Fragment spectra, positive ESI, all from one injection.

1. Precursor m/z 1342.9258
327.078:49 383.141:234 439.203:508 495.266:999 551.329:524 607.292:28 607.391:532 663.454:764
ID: Composition C84H130NO8P2+; not identified further. Another ion of the same compound would help confirm this. Some main peaks are unassigned, so the spectrum may be mixed. It comes off at 12.4 min.

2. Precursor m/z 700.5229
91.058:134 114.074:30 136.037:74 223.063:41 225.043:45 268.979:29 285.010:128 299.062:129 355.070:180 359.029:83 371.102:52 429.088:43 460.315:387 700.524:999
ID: Reads as siloxane background ion. It comes off at 12.6 min.

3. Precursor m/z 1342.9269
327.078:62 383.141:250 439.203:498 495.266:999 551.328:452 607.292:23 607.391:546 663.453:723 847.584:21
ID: [2M+NH4]+ of C42H63O4P, probably Tris(2,4-di-tert-butylphenyl)phosphate, CC(C)(C)c1ccc(OP(=O)(Oc2ccc(C(C)(C)C)cc2C(C)(C)C)Oc2ccc(C(C)(C)C)cc2C(C)(C)C)c(C(C)(C)C)c1. Another ion of the same compound would help confirm this. It comes off at 12.4 min.

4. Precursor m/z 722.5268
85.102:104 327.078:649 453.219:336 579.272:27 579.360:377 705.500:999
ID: Ion formula probably C45H73NO4P+. It comes off at 12.6 min.
Annotated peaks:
- 85.102 C6H13+
- 327.078 C18H16O4P+
- 453.219 C27H34O4P+
- 579.360 C36H52O4P+ loss of C9H21N
- 705.500 C45H70O4P+ loss of NH3
Candidates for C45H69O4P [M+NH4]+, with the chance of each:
- tris(4-nonylphenyl) phosphate, CCCCCCCCCc1ccc(OP(=O)(Oc2ccc(CCCCCCCCC)cc2)Oc2ccc(CCCCCCCCC)cc2)cc1 (0.20)
- tris(2-nonylphenyl) phosphate, CCCCCCCCCc1ccccc1OP(=O)(Oc1ccccc1CCCCCCCCC)Oc1ccccc1CCCCCCCCC (0.05)
- (3-nonylphenyl) bis(4-nonylphenyl) phosphate, CCCCCCCCCc1ccc(OP(=O)(Oc2ccc(CCCCCCCCC)cc2)Oc2cccc(CCCCCCCCC)c2)cc1 (0.03)
- CC(C)CCCCCCc1ccc(OP(=O)(Oc2ccc(CCCCCCC(C)C)cc2)Oc2ccc(CCCCCCC(C)C)cc2)cc1 (in silico) (0.03)
- other (0.69)

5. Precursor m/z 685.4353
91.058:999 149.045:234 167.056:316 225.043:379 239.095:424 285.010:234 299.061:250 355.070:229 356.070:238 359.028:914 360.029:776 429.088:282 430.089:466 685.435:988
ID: Reads as siloxane background ion. It comes off at 12.6 min.

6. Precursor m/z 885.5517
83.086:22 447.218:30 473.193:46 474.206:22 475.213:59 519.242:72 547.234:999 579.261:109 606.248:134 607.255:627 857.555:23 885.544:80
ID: [M+H]+ of C55H72N4O6; a weak lead is Pheophytin-b, C=Cc1c(C)c2cc3nc(c4c5[nH]c(cc6nc(cc1[nH]2)C(C=O)=C6CC)c(C)c5C(=O)C4C(=O)OC)C(CCC(=O)OCC=C(C)CCCC(C)CCCC(C)CCCC(C)C)C3C or something close to it. Class: Tetrapyrroles and derivatives. It comes off at 12.6 min.
Annotated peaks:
- 473.193 C36H25O+
- 547.234 C33H31N4O4+
- 579.261 C34H35N4O5+
- 606.248 C35H34N4O6+•
- 607.255 C35H35N4O6+
Candidates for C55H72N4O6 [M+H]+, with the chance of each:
- Pheophytin-b, C=Cc1c(C)c2cc3nc(c4c5[nH]c(cc6nc(cc1[nH]2)C(C=O)=C6CC)c(C)c5C(=O)C4C(=O)OC)C(CCC(=O)OCC=C(C)CCCC(C)CCCC(C)CCCC(C)C)C3C (0.66)
- other (0.34)

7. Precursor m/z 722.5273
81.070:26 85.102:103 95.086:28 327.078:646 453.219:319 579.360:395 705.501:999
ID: Ion formula probably C45H73NO4P+. It comes off at 12.5 min.
Annotated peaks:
- 85.102 C6H13+
- 327.078 C18H16O4P+
- 453.219 C27H34O4P+
- 579.360 C36H52O4P+ loss of C9H21N
- 705.501 C45H70O4P+ loss of NH3
Candidates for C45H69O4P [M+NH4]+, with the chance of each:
- tris(4-nonylphenyl) phosphate, CCCCCCCCCc1ccc(OP(=O)(Oc2ccc(CCCCCCCCC)cc2)Oc2ccc(CCCCCCCCC)cc2)cc1 (0.20)
- tris(2-nonylphenyl) phosphate, CCCCCCCCCc1ccccc1OP(=O)(Oc1ccccc1CCCCCCCCC)Oc1ccccc1CCCCCCCCC (0.05)
- (3-nonylphenyl) bis(4-nonylphenyl) phosphate, CCCCCCCCCc1ccc(OP(=O)(Oc2ccc(CCCCCCCCC)cc2)Oc2cccc(CCCCCCCCC)c2)cc1 (0.03)
- CC(C)CCCCCCc1ccc(OP(=O)(Oc2ccc(CCCCCCC(C)C)cc2)Oc2ccc(CCCCCCC(C)C)cc2)cc1 (in silico) (0.03)
- other (0.69)

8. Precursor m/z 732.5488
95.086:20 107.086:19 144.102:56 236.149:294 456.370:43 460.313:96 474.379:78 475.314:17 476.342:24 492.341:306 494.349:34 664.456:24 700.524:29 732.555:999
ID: Fragments with one fitting formula: 144.102 C7H14NO2+, 107.086 C8H11+, 95.086 C7H11+. It comes off at 12.6 min.

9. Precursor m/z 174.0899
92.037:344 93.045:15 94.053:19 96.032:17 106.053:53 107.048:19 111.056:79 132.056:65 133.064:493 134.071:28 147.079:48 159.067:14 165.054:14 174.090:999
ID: Fragments with one fitting formula: 134.071 C7H8N3+, 132.056 C7H6N3+. It comes off at 12.6 min.

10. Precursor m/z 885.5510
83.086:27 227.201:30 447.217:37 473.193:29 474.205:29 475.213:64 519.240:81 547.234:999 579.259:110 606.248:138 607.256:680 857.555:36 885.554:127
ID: [M+H]+ of C55H72N4O6; a weak lead is Pheophytin-b, C=Cc1c(C)c2cc3nc(c4c5[nH]c(cc6nc(cc1[nH]2)C(C=O)=C6CC)c(C)c5C(=O)C4C(=O)OC)C(CCC(=O)OCC=C(C)CCCC(C)CCCC(C)CCCC(C)C)C3C or something close to it. Class: Tetrapyrroles and derivatives. It comes off at 12.5 min.
Annotated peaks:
- 519.240 C32H31N4O3+
- 547.234 C33H31N4O4+
- 579.259 C34H35N4O5+
- 606.248 C35H34N4O6+•
- 607.256 C35H35N4O6+
- 885.554 C55H73N4O6+ precursor
Candidates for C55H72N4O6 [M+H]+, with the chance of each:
- Pheophytin-b, C=Cc1c(C)c2cc3nc(c4c5[nH]c(cc6nc(cc1[nH]2)C(C=O)=C6CC)c(C)c5C(=O)C4C(=O)OC)C(CCC(=O)OCC=C(C)CCCC(C)CCCC(C)CCCC(C)C)C3C (0.66)
- other (0.34)

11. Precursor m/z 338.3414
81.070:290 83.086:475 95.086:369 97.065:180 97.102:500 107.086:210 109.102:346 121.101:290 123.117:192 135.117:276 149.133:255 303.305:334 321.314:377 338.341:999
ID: Likely formula C22H43NO ([M+H]+, ion C22H44NO+). Class: Fatty Acyls. It comes off at 12.6 min.
Annotated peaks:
- 81.070 C6H9+
- 83.086 C6H11+
- 95.086 C7H11+
- 97.065 C6H9O+
- 97.102 C7H13+
- 107.086 C8H11+
- 109.102 C8H13+
- 121.101 C9H13+
- 123.117 C9H15+
- 135.117 C10H15+
- 149.133 C11H17+ loss of C11H27NO
- 303.305 C22H39+ loss of H2O + NH3
- 338.341 C22H44NO+ precursor

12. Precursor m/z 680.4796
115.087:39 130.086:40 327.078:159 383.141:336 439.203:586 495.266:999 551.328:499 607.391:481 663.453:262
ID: [M+NH4]+ of C42H63O4P, probably Tris(2,4-di-tert-butylphenyl)phosphate, CC(C)(C)c1ccc(OP(=O)(Oc2ccc(C(C)(C)C)cc2C(C)(C)C)Oc2ccc(C(C)(C)C)cc2C(C)(C)C)c(C(C)(C)C)c1. Class: Organic phosphoric acids and derivatives. It comes off at 12.5 min.
Annotated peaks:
- 327.078 C18H16O4P+
- 383.141 C22H24O4P+
- 439.203 C26H32O4P+
- 495.266 C30H40O4P+ loss of C12H27N
- 551.328 C34H48O4P+ loss of C8H19N
- 607.391 C38H56O4P+ loss of C4H11N
- 663.453 C42H64O4P+ loss of NH3
Candidates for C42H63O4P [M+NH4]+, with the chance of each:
- Tris(2,4-di-tert-butylphenyl)phosphate, CC(C)(C)c1ccc(OP(=O)(Oc2ccc(C(C)(C)C)cc2C(C)(C)C)Oc2ccc(C(C)(C)C)cc2C(C)(C)C)c(C(C)(C)C)c1 (0.84)
- other (0.16)

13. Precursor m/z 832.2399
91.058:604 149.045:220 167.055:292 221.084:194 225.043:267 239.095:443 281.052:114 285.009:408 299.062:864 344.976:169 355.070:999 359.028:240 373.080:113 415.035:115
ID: Unassigned. It comes off at 12.4 min.

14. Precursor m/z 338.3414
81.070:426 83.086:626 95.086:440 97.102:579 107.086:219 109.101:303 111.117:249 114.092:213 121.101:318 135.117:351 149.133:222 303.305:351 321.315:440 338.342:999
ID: Likely formula C22H43NO ([M+H]+, ion C22H44NO+). Class: Fatty Acyls. It comes off at 12.5 min.
Annotated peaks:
- 81.070 C6H9+
- 83.086 C6H11+
- 95.086 C7H11+
- 97.102 C7H13+
- 107.086 C8H11+
- 109.101 C8H13+
- 111.117 C8H15+
- 114.092 C6H12NO+
- 121.101 C9H13+
- 135.117 C10H15+
- 149.133 C11H17+ loss of C11H27NO
- 303.305 C22H39+ loss of H2O + NH3
- 321.315 C22H41O+ loss of NH3
- 338.342 C22H44NO+ precursor

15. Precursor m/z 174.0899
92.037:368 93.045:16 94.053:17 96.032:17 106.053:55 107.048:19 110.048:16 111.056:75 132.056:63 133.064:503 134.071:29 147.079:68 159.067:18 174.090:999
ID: Mass differences fit HCN to 147.079. Fragments with one fitting formula: 134.071 C7H8N3+, 132.056 C7H6N3+. It comes off at 12.5 min.

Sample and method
Source given for the study: environmental samples
MS platform: Q Exactive
Preparation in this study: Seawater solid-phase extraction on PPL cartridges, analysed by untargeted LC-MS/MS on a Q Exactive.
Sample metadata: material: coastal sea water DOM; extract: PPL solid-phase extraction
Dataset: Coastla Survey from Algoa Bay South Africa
